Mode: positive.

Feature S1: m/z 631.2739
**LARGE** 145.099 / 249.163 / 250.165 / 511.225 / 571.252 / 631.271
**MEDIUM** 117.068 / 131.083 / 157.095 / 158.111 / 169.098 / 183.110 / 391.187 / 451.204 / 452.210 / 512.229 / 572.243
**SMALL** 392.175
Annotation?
Best ion formula, uncertain: C31H44NaO12+. This scan alone may not settle the call. (p = 0.80). Observed at 6.0 min.
Peak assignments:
  249.163 C19H21+
  391.187 C23H28NaO4+
  631.271 C31H44NaO12+ precursor

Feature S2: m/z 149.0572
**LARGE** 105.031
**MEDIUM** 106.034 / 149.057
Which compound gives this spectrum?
Composition C7H10NaO2+; not identified further. This scan alone may not settle the call. (p = 0.93). Observed at 5.6 min.
Peak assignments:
  105.031 C5H6NaO+
  149.057 C7H10NaO2+ precursor

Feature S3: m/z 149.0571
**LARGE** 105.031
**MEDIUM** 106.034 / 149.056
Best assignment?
Composition C7H10NaO2+; not identified further. This scan alone may not settle the call. (p = 0.95). Observed at 5.6 min.
Peak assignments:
  105.031 C5H6NaO+
  149.056 C7H10NaO2+ precursor

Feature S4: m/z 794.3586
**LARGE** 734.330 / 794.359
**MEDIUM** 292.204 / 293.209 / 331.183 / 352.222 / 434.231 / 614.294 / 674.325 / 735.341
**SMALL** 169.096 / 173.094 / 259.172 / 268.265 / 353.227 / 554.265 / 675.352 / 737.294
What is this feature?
Neutral losses: C6H12O6 to 614.294. Observed at 5.8 min.

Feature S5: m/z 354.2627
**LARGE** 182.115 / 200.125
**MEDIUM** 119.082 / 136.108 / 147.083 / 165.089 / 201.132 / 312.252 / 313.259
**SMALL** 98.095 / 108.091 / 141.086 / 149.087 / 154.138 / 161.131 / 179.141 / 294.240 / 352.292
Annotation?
Best ion formula, uncertain: C20H36NO4+. Much of the strong signal is not assigned to this ion. Observed at 6.1 min.

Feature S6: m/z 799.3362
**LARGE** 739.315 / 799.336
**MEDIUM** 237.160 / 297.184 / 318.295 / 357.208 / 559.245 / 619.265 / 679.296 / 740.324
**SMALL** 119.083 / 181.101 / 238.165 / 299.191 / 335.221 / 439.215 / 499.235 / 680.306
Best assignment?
Neutral losses: C2H4O2 to 739.315. Observed at 5.6 min.

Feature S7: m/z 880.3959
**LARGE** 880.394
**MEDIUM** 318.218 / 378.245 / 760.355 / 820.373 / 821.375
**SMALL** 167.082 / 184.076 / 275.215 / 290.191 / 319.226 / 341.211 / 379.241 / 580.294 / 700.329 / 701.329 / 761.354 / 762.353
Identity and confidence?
Neutral losses: C2H4O2 to 820.373. Observed at 5.9 min.

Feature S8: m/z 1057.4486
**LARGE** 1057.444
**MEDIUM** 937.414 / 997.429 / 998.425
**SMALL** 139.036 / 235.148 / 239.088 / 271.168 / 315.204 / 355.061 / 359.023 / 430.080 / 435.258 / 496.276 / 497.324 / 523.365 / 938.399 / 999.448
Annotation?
Best ion formula, uncertain: C48H74NaO24+. This scan alone may not settle the call. (p = 0.90). Observed at 5.9 min.
Peak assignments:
  139.036 C5H8NaO3+
  235.148 C18H19+
  239.088 C10H16NaO5+
  271.168 C16H24NaO2+
  1057.444 C48H74NaO24+ precursor

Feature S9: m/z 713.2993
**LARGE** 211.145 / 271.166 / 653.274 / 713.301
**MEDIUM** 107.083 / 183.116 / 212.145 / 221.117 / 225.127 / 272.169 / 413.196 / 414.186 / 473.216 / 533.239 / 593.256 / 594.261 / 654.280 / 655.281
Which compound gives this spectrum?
Best ion formula, uncertain: C32H50NaO16+. This scan alone may not settle the call. (p = 0.80). Observed at 5.4 min.
Peak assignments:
  183.116 C14H15+
  221.117 C13H17O3+
  225.127 C16H17O+
  271.166 C16H24NaO2+
  473.216 C24H34NaO8+
  594.261 C28H43NaO12+•
  713.301 C32H50NaO16+ precursor

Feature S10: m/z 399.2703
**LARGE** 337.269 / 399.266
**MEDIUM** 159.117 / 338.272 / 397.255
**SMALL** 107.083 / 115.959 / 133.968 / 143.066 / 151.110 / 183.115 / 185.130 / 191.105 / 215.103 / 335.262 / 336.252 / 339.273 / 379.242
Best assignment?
Best ion formula, uncertain: C20H40NaO6+. This scan alone may not settle the call. Observed at 4.0 min.

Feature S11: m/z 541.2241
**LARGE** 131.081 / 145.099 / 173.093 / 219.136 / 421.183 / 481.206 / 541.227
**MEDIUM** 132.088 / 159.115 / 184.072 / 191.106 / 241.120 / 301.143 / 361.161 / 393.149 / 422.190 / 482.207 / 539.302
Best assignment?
Best ion formula, uncertain: C24H38NaO12+. This scan alone may not settle the call. (p = 0.74). Observed at 5.1 min.
Peak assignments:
  173.093 C10H14NaO+
  184.072 C9H12O4+•
  191.106 C12H15O2+
  219.136 C12H20NaO2+
  241.120 C14H18NaO2+
  361.161 C18H26NaO6+
  421.183 C20H30NaO8+
  422.190 C20H31NaO8+•
  541.227 C24H38NaO12+ precursor

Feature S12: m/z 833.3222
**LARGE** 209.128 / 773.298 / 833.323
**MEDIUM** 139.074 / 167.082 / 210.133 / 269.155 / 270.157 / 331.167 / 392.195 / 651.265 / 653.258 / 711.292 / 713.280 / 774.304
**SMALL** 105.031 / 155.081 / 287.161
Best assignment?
Neutral losses: C6H12O6 to 653.258. Observed at 6.0 min.

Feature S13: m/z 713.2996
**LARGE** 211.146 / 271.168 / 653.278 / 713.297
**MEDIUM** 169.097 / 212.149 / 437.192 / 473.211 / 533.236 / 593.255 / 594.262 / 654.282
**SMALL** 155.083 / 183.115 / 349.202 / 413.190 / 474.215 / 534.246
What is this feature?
Best ion formula, uncertain: C32H50NaO16+. This scan alone may not settle the call. (p = 0.78). Observed at 5.4 min.
Peak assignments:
  349.202 C20H29O5+
  533.236 C26H38NaO10+
  593.255 C28H42NaO12+
  594.262 C28H43NaO12+•
  653.278 C30H46NaO14+
  713.297 C32H50NaO16+ precursor

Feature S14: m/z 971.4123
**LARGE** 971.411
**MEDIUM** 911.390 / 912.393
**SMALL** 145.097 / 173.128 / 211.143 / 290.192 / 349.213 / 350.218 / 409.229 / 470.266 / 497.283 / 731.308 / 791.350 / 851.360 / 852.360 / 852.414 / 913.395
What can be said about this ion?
Neutral losses: C2H4O2 to 911.390, C6H12O6 to 791.350. Observed at 5.8 min.

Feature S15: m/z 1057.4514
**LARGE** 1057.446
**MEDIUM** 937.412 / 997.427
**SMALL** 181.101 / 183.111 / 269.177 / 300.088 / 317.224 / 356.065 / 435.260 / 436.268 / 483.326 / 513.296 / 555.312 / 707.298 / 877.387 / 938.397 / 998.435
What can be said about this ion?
Neutral losses: C6H12O6 to 877.387. Observed at 5.9 min.

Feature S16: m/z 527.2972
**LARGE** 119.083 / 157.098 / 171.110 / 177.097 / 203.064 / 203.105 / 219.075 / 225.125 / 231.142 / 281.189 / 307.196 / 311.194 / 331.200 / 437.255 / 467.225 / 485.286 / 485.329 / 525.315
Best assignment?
Best ion formula, uncertain: C29H44NaO7+. This scan alone may not settle the call. Observed at 4.8 min.

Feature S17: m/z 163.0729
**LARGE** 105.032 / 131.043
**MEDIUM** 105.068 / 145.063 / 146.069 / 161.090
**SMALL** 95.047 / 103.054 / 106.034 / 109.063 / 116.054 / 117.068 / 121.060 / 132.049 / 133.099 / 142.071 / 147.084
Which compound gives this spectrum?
Neutral losses: H2O to 145.063. Observed at 6.2 min.

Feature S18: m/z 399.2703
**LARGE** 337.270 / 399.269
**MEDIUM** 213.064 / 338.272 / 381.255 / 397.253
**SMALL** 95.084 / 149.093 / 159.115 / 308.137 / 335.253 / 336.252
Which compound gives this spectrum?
Best ion formula, uncertain: C20H40NaO6+. This scan alone may not settle the call. (p = 0.79). Observed at 4.0 min.
Peak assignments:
  149.093 C8H14NaO+
  337.270 C19H38NaO3+
  399.269 C20H40NaO6+ precursor

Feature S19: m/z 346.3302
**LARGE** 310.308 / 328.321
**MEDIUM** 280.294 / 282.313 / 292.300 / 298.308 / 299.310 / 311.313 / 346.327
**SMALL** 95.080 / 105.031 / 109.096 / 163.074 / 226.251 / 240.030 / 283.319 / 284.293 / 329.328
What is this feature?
Composition C20H44NO3+; not identified further. This scan alone may not settle the call. Observed at 6.1 min.

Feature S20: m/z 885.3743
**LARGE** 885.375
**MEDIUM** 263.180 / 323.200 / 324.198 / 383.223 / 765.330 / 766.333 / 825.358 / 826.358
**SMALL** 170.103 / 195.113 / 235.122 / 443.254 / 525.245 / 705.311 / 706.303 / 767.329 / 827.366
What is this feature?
Neutral losses: C6H12O6 to 705.311. By mass alone: 170.103 C6H12N5O+. Observed at 5.7 min.

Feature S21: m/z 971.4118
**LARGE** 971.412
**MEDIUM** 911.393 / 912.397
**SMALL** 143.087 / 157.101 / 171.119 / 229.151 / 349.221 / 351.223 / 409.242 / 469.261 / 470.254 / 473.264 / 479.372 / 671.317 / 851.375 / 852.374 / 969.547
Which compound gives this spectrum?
Neutral losses: C2H4O2 to 911.393. By mass alone: 157.101 C12H13+. Observed at 5.8 min.

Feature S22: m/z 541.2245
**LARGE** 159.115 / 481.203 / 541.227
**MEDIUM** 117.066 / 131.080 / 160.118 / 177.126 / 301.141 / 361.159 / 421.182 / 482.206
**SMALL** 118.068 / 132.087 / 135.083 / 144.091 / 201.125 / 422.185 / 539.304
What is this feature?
Best ion formula, uncertain: C24H38NaO12+. This scan alone may not settle the call. (p = 0.74). Observed at 5.0 min.
Peak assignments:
  201.125 C12H18NaO+
  301.141 C16H22NaO4+
  421.182 C20H30NaO8+
  481.203 C22H34NaO10+

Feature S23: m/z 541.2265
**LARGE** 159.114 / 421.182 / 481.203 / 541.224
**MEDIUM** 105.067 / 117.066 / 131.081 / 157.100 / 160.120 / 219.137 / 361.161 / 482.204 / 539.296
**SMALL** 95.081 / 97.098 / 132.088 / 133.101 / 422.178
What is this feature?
Best ion formula, uncertain: C24H38NaO12+. This scan alone may not settle the call. (p = 0.74). Observed at 5.0 min.
Peak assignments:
  133.101 C10H13+
  157.100 C12H13+
  219.137 C14H19O2+
  361.161 C18H26NaO6+
  421.182 C20H30NaO8+
  481.203 C22H34NaO10+
  541.224 C24H38NaO12+ precursor

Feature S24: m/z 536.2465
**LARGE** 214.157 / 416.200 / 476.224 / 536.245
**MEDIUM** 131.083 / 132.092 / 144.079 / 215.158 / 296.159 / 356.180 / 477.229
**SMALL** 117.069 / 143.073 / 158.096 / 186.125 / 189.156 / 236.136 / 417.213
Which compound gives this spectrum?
Neutral losses: C2H4O2 to 476.224. By mass alone: 158.096 C11H12N+. Observed at 5.3 min.

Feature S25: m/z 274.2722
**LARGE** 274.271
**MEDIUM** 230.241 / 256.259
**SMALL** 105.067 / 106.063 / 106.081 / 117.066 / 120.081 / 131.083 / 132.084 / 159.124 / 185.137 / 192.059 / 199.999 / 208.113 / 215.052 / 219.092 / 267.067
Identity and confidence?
Not annotated. Observed at 5.0 min.

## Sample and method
Organism or sample type: Atta texana
MS platform: maXis
Method: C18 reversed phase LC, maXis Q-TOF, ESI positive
Setting: fungus garden layer B
Extract: dichloromethane-methanol (2:1)
Material: fungus garden
Study: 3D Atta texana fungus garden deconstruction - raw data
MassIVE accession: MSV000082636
